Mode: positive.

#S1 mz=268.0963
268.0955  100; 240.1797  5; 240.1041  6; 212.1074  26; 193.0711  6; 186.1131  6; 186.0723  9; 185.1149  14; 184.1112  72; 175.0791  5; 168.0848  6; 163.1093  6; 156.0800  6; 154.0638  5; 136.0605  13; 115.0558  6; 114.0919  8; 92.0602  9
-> Composition C16H14NO3+; not identified further. This scan alone may not settle the call. Retention time: 5.1 min.

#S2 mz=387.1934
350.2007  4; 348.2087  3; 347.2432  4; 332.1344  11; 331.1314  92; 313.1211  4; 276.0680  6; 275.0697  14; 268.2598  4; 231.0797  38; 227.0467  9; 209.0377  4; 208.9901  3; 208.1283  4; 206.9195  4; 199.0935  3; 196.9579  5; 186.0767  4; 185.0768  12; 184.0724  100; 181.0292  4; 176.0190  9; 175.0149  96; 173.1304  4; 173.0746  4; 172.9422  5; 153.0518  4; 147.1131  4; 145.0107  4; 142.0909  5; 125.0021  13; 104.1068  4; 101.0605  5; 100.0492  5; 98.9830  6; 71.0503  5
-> Neutral losses: C4H8 to 331.1314. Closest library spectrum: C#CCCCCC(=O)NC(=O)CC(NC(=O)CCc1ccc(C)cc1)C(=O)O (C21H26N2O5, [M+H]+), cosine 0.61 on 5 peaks; too weak to name it. Retention time: 5.8 min.

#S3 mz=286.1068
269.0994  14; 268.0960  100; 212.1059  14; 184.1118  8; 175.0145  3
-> Likely Coumarin 343, O=C(O)c1cc2cc3c4c(c2oc1=O)CCCN4CCC3 (C16H15NO4, [M+H]+). Likely class: Coumarins and derivatives. Estimated probability 0.82. Retention time: 5.0 min.
Peak formulas, by exact mass: 184.1118 = C13H14N+; 268.0960 = C16H14NO3+
Chance of each structure for C16H15NO4 [M+H]+: Coumarin 343, O=C(O)c1cc2cc3c4c(c2oc1=O)CCCN4CCC3, p=0.82; other, p=0.18

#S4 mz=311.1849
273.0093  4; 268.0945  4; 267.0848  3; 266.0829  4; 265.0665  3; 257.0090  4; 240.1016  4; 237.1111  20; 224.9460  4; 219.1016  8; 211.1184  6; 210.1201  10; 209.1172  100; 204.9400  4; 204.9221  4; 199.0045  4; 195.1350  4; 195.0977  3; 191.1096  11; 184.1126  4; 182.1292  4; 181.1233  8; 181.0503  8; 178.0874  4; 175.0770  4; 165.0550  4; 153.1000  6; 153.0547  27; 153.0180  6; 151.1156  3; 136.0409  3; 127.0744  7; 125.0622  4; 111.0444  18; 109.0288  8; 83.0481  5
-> Likely formula C17H26O5 ([M+H]+, ion C17H27O5+). Estimated probability 0.85. Retention time: 5.5 min.
Peak formulas, by exact mass: 109.0288 = C6H5O2+; 111.0444 = C6H7O2+; 153.0180 = C7H5O4+; 153.0547 = C8H9O3+; 165.0550 = C9H9O3+; 181.0503 = C9H9O4+; 181.1233 = C11H17O2+; 209.1172 = C12H17O3+

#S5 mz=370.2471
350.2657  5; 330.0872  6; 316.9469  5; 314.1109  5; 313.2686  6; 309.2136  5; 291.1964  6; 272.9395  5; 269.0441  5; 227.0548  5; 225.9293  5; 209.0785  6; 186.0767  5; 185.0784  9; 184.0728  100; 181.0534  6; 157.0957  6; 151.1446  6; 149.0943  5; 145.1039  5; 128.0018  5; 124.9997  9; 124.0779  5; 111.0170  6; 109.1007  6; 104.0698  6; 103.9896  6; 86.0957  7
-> Unassigned. Retention time: 6.0 min.

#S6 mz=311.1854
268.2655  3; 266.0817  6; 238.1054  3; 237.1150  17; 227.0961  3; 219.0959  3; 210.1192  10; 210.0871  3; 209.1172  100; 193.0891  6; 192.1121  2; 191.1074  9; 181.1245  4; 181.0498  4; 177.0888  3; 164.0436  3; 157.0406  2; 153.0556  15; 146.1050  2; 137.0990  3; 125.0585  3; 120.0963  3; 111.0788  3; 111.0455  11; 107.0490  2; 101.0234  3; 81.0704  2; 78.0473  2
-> Tentative composition C17H27O5+. This scan alone may not settle the call. Estimated probability 0.78. Retention time: 5.4 min.
Peak formulas, by exact mass: 153.0556 = C8H9O3+; 181.0498 = C9H9O4+; 191.1074 = C12H15O2+; 209.1172 = C12H17O3+

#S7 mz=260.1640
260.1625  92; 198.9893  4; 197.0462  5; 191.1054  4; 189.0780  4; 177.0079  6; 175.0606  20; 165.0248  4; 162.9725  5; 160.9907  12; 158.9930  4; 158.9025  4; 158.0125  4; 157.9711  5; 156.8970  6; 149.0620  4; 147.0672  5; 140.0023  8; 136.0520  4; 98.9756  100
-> Likely calcium adduct ion: CaC10H26N3O2+. Estimated probability 0.60. Retention time: 6.1 min.

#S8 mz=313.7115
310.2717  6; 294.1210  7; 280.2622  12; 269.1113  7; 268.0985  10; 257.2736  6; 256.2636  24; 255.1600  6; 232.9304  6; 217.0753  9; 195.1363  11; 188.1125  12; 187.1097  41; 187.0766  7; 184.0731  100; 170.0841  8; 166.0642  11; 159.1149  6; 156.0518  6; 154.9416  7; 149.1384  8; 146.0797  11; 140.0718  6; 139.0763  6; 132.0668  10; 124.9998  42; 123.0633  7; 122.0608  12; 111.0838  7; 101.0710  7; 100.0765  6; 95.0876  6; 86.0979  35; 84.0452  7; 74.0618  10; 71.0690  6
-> No confident match or formula. Retention time: 5.0 min.

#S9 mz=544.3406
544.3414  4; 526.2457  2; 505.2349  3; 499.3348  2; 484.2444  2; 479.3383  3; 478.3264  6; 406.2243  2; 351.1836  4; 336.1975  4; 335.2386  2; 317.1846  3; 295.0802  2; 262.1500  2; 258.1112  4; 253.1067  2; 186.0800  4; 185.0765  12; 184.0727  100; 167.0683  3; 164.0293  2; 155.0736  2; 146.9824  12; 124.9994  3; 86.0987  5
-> Likely formula C28H50NO7P ([M+H]+, ion C28H51NO7P+). Likely class: Glycerophospholipids. This scan alone may not settle the call. Estimated probability 0.86. Retention time: 6.2 min.
Peak formulas, by exact mass: 184.0727 = C5H15NO4P+; 544.3414 = precursor

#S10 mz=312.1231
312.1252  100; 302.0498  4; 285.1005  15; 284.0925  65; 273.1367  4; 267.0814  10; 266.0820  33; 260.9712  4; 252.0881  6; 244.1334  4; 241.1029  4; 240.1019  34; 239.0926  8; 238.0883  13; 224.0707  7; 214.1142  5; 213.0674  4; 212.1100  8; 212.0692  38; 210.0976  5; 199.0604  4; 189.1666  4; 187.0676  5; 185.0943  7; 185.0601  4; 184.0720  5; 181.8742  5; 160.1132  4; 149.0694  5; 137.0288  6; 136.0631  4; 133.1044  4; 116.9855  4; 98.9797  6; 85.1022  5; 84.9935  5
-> Likely formula C18H17NO4 ([M+H]+, ion C18H18NO4+). This scan alone may not settle the call. Estimated probability 0.78. Retention time: 4.5 min.
Peak formulas, by exact mass: 160.1132 = C11H14N+; 185.0601 = C12H9O2+; 224.0707 = C14H10NO2+; 240.1019 = C15H14NO2+; 266.0820 = C16H12NO3+; 284.0925 = C16H14NO4+; 285.1005 = C16H15NO4+•; 312.1252 = precursor

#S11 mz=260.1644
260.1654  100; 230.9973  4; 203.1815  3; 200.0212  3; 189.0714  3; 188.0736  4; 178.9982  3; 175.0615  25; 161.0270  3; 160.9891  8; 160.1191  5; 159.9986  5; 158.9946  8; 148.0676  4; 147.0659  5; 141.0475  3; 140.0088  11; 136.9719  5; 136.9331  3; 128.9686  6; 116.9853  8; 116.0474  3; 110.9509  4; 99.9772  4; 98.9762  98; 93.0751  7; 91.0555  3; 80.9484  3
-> Likely calcium adduct ion: CaC10H26N3O2+. Estimated probability 0.60. Retention time: 6.2 min.

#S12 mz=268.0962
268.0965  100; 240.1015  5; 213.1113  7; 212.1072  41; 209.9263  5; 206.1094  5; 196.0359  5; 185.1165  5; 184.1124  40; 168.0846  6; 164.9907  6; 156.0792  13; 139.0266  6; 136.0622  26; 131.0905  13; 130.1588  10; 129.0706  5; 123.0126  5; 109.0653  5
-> Tentative composition C16H14NO3+. Retention time: 5.6 min.

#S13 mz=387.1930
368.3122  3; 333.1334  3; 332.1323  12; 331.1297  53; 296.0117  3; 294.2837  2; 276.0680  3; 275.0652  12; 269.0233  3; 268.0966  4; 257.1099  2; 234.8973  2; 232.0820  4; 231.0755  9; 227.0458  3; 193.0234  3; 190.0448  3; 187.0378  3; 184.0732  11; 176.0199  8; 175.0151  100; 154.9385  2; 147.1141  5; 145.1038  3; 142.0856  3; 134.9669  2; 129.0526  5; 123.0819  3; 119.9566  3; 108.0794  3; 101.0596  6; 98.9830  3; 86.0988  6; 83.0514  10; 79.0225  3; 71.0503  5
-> Tentative composition C21H27N2O5+. This scan alone may not settle the call. Estimated probability 0.73. Retention time: 5.7 min.
Peak formulas, by exact mass: 101.0596 = C5H9O2+; 147.1141 = C6H15N2O2+; 184.0732 = C9H12O4+•; 231.0755 = C12H11N2O3+; 268.0966 = C16H14NO3+; 275.0652 = C13H11N2O5+; 331.1297 = C17H19N2O5+

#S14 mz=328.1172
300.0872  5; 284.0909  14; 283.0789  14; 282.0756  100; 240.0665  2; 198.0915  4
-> Likely formula C18H17NO5 ([M+H]+, ion C18H18NO5+). Estimated probability 0.73. Retention time: 4.5 min.
Peak formulas, by exact mass: 198.0915 = C13H12NO+; 282.0756 = C16H12NO4+; 284.0909 = C16H14NO4+; 300.0872 = C16H14NO5+

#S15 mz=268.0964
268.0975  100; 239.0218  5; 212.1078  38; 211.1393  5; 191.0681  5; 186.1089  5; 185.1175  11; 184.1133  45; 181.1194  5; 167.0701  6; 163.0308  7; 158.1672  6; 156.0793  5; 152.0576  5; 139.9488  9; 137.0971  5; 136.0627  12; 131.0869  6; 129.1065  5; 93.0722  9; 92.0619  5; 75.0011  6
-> Tentative composition C16H14NO3+. Retention time: 5.6 min.

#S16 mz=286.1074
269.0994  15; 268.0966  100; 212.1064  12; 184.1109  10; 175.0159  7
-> Likely Coumarin 343, O=C(O)c1cc2cc3c4c(c2oc1=O)CCCN4CCC3 (C16H15NO4, [M+H]+). Likely class: Coumarins and derivatives. Estimated probability 0.82. Retention time: 5.1 min.
Peak formulas, by exact mass: 212.1064 = C14H14NO+; 268.0966 = C16H14NO3+
Chance of each structure for C16H15NO4 [M+H]+: Coumarin 343, O=C(O)c1cc2cc3c4c(c2oc1=O)CCCN4CCC3, p=0.82; other, p=0.18

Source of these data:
Instrument: impact
Preparation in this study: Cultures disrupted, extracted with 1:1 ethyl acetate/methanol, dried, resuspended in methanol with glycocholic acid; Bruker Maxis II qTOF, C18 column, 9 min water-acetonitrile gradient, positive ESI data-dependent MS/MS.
Setting: static 24-well plate, 37 C
Medium: Soothill artificial sputum medium
Time: 72 h
Run type: medium control
Data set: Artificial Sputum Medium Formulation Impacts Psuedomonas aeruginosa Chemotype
Tags: artificial sputum medium, ASM, Biofilm
